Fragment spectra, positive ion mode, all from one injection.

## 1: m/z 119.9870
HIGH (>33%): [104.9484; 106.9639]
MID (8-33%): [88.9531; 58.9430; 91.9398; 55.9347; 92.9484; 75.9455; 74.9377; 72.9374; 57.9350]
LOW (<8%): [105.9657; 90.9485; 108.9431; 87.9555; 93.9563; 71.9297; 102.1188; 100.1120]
Reads as inorganic or metal-containing ion. Estimated probability 0.80. The spectrum may be mixed. Retention time: 737 s. CE 32.

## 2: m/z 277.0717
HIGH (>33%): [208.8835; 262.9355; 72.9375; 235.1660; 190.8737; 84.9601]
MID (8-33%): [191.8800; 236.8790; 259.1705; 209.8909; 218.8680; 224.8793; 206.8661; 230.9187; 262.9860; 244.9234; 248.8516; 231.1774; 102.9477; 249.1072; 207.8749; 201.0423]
Reads as inorganic or metal-containing ion. A better scan would help confirm this. Estimated probability 0.78. The spectrum may be mixed. Retention time: 740 s. CE 32.

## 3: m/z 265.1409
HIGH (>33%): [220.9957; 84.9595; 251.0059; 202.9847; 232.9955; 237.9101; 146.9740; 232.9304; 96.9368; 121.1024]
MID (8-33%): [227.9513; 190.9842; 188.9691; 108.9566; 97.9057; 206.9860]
Best ion formula, uncertain: C13H22NaO4+. Another ion of the same compound would help confirm this. The spectrum may be mixed. Retention time: 736 s. CE 32.

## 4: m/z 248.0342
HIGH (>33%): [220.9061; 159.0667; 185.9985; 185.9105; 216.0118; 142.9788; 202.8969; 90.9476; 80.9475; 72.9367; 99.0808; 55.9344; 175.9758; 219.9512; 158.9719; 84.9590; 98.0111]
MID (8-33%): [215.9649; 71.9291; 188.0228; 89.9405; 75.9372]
Reads as inorganic or metal-containing ion. Estimated probability 0.80. Retention time: 736 s. CE 32.

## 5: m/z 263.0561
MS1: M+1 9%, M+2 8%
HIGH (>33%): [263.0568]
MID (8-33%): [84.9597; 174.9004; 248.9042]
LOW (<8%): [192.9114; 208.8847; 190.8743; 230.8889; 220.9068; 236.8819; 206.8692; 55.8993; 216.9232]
Reads as inorganic or metal-containing ion. Estimated probability 0.80. Retention time: 738 s. CE 32.

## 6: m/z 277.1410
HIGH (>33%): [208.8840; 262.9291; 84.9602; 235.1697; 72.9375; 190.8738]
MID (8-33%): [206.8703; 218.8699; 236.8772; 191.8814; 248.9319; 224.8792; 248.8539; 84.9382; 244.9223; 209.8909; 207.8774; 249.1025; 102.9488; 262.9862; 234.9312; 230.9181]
Reads as inorganic or metal-containing ion. Estimated probability 0.80. The spectrum may be mixed. Retention time: 738 s. CE 32.

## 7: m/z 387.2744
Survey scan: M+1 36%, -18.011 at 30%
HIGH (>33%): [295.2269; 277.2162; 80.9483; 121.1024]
Best ion formula, uncertain: C21H39O6+. Likely class: Fatty Acyls. Estimated probability 0.50. Retention time: 737 s. CE 32.
Possible structures for C21H38O6 [M+H]+ (probability): CCOC(=O)C(C)(C)CCCCCC(=O)C(O)CCCCC(C)(C)C(=O)O (in silico) 6%; not listed 94%
Assigned peaks: 277.2162: C18H29O2+; 295.2269: C18H31O3+ (C3H8O3 lost)

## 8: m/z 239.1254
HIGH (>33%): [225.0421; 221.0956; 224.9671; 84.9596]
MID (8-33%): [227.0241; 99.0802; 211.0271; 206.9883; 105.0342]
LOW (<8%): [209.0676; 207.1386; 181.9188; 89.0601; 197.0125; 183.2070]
Reads as siloxane background ion. A better scan would help confirm this. Estimated probability 0.93. The spectrum may be mixed. Retention time: 736 s. CE 32.

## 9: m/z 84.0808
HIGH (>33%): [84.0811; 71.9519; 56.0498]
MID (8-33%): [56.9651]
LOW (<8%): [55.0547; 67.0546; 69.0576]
Ion formula C5H10N+; adduct and structure open. The spectrum may be mixed. Retention time: 739 s. CE 32.

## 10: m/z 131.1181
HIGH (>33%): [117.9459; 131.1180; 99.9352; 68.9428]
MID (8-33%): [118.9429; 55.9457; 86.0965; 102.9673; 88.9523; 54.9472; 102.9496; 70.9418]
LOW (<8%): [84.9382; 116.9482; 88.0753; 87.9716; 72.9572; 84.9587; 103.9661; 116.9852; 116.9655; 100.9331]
Reads as inorganic or metal-containing ion. Estimated probability 0.80. The spectrum may be mixed. Retention time: 737 s. CE 32.

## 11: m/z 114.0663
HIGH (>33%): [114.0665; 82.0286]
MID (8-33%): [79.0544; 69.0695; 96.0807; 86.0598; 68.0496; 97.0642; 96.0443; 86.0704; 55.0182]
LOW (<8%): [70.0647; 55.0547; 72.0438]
Best ion formula, uncertain: C4H8N3O+. The spectrum may be mixed. Retention time: 739 s. CE 32.

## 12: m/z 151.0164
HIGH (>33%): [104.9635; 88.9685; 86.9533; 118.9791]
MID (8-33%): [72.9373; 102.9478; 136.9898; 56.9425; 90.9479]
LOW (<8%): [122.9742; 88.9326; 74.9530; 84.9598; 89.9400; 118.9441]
Reads as inorganic or metal-containing ion. Estimated probability 0.80. The spectrum may be mixed. Retention time: 740 s. CE 32.

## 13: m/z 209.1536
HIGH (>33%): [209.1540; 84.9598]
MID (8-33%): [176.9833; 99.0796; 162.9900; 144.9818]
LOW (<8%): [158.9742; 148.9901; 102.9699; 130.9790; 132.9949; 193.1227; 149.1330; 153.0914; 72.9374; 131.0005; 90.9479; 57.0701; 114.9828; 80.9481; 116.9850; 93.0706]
Ion formula C13H21O2+; adduct and structure open. Another ion of the same compound would help confirm this. The spectrum may be mixed. Retention time: 738 s. CE 32.

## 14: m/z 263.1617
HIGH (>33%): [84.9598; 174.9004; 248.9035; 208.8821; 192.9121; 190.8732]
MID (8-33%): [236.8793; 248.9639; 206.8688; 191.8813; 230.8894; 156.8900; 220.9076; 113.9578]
Reads as inorganic or metal-containing ion. Estimated probability 0.80. The spectrum may be mixed. Retention time: 736 s. CE 32.

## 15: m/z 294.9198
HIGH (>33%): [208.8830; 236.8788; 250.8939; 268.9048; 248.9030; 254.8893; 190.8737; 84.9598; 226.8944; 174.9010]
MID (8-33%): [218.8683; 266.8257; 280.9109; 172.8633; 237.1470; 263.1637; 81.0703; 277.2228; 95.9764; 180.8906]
Reads as inorganic or metal-containing ion. Estimated probability 0.80. The spectrum may be mixed. Retention time: 738 s. CE 32.

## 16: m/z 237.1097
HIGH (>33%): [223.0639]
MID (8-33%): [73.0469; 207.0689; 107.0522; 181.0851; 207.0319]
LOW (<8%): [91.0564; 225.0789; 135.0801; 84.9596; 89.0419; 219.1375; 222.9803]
Reads as siloxane background ion. Estimated probability 0.95. The spectrum may be mixed. Retention time: 737 s. CE 32.

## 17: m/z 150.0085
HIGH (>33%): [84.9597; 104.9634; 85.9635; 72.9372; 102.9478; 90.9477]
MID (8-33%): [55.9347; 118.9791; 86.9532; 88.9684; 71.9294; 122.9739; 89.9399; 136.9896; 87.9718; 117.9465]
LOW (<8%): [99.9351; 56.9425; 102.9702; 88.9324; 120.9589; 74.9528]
Reads as inorganic or metal-containing ion. Estimated probability 0.80. The spectrum may be mixed. Retention time: 739 s. CE 32.

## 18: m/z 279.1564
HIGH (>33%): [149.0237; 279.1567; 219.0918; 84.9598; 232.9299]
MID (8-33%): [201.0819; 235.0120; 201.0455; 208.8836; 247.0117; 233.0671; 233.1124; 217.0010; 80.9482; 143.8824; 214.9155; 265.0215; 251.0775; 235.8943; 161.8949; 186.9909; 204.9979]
Best ion formula, uncertain: C14H24NaO4+. Another ion of the same compound would help confirm this. Some main peaks are unassigned, so the spectrum may be mixed. The spectrum may be mixed. Retention time: 740 s. CE 32.

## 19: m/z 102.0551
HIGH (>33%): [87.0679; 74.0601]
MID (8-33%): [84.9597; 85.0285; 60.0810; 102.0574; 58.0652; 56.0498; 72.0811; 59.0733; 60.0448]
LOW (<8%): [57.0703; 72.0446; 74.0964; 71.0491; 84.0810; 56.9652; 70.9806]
Likely formula C4H7NO2 ([M+H]+, ion C4H8NO2+). The spectrum may be mixed. Retention time: 736 s. CE 32.

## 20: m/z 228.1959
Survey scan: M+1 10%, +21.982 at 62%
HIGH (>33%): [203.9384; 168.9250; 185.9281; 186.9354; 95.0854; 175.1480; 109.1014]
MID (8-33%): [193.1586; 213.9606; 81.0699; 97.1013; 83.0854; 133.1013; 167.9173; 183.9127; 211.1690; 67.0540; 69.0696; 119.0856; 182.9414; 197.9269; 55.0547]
Ion formula C13H26NO2+; adduct and structure open. Some main peaks are unassigned, so the spectrum may be mixed. Retention time: 739 s. CE 32.

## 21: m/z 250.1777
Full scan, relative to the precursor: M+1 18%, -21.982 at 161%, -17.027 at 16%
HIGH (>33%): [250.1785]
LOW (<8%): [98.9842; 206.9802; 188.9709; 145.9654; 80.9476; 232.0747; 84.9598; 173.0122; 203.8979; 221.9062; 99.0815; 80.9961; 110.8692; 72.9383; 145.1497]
Ion formula C13H25NNaO2+; adduct and structure open. Another ion of the same compound would help confirm this. Retention time: 739 s. CE 32.

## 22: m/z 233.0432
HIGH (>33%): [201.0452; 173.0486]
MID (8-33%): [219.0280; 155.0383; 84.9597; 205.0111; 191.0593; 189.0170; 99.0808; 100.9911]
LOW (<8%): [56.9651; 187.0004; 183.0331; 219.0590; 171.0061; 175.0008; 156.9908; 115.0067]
No confident formula. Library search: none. The spectrum may be mixed. Retention time: 740 s. CE 32.

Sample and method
Species: Homo sapiens
Instrument: Thermo Q Exactive HF-X Orbitrap
Run type: standard
Material: NIST SRM 1950 blood plasma
Run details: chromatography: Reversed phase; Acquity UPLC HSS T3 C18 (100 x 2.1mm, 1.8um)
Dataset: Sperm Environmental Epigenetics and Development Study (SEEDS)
